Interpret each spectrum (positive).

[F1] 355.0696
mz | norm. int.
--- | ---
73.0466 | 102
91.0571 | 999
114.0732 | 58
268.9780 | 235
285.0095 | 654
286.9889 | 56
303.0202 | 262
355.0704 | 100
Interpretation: Reads as siloxane background ion. Estimated probability 0.95. tR 11 s.

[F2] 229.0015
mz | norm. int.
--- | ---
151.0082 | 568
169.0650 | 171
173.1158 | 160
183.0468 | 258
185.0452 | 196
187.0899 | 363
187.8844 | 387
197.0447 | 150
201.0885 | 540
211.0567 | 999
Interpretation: No formula scored well. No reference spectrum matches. tR 38 s.

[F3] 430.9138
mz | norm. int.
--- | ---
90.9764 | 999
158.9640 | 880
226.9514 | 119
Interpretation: Reads as salt cluster ion (C6H6O12Na7+). Estimated probability 0.84. tR 41 s.

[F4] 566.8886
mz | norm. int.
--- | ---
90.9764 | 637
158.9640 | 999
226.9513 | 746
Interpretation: Reads as inorganic or metal-containing ion. Estimated probability 0.80. tR 41 s.

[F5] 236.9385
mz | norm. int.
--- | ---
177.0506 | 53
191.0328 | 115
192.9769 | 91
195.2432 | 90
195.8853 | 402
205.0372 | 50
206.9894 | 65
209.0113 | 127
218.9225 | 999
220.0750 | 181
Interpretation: Reads as inorganic or metal-containing ion. A better scan would help confirm this. Estimated probability 0.78. tR 47 s.

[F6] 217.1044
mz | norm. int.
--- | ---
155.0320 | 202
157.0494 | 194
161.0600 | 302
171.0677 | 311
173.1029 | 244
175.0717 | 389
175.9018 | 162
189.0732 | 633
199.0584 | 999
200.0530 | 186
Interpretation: Mass differences fit C2H4 to 189.0732. Fragments with one fitting formula: 173.1029 C6H13N4O2+, 157.0494 C7H9O4+. No formula scored well. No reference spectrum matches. tR 51 s.

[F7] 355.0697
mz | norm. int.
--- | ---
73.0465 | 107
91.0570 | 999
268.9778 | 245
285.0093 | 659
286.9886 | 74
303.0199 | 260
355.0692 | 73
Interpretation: Reads as siloxane background ion. Estimated probability 0.95. tR 60 s.

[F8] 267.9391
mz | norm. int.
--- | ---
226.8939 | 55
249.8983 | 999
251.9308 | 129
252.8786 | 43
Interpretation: Reads as inorganic or metal-containing ion. Estimated probability 0.65. tR 63 s.

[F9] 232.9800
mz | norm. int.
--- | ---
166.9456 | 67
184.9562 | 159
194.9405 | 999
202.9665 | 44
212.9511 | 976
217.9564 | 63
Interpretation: Reads as inorganic or metal-containing ion. Estimated probability 0.80. tR 66 s.

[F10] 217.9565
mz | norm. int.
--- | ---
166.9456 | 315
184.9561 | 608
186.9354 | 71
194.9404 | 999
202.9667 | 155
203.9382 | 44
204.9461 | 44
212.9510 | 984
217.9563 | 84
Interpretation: Reads as inorganic or metal-containing ion. Estimated probability 0.80. tR 74 s.

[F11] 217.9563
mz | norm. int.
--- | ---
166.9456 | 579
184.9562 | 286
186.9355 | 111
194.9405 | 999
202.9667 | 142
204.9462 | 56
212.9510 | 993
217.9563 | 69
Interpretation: Reads as inorganic or metal-containing ion. Estimated probability 0.80. tR 122 s.

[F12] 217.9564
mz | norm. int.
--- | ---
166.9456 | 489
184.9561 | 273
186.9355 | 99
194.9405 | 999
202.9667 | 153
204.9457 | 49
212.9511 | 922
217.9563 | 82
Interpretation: Reads as inorganic or metal-containing ion. Estimated probability 0.80. tR 145 s.

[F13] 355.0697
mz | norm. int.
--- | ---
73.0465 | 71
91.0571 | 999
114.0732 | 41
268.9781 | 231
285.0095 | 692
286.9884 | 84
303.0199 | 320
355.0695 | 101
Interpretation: Reads as siloxane background ion. Estimated probability 0.95. tR 148 s.

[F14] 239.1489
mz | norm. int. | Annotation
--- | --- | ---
89.0594 | 365 | C4H9O2+
133.0858 | 999 | C6H13O3+
151.0963 | 151 | C6H15O4+ loss of C4H8O2
177.1121 | 388 | C8H17O4+ loss of C2H6O2
179.1072 | 43 | 
195.1225 | 261 | C8H19O5+ loss of C2H4O
221.1531 | 45 | 
Interpretation: [M+H]+ of C10H22O6, probably pentaethylene glycol, OCCOCCOCCOCCOCCO. Likely class: Organooxygen compounds. Estimated probability 0.85. tR 152 s.
Structure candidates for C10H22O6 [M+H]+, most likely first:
  pentaethylene glycol, OCCOCCOCCOCCOCCO (85%)
  none of these (15%)

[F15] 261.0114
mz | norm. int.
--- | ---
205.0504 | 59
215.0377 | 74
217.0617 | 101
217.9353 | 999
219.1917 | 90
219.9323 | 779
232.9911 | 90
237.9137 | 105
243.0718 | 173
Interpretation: Reads as inorganic or metal-containing ion. A better scan would help confirm this. Estimated probability 0.78. tR 162 s.

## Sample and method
Organism or sample type: Cyanobacteria
Acquired on: LTQ Orbitrap Elite
Preparation in this study: LTQ Orbitrap Elite, high-resolution Orbitrap readout; targeted and DDA MS2 and MS3 with HCD and CID fragmentation.
This injection: run type: standard; method: MS2 CID and HCD; material: toronamide
Project: Toronamide high-resolution MS2 and MS3
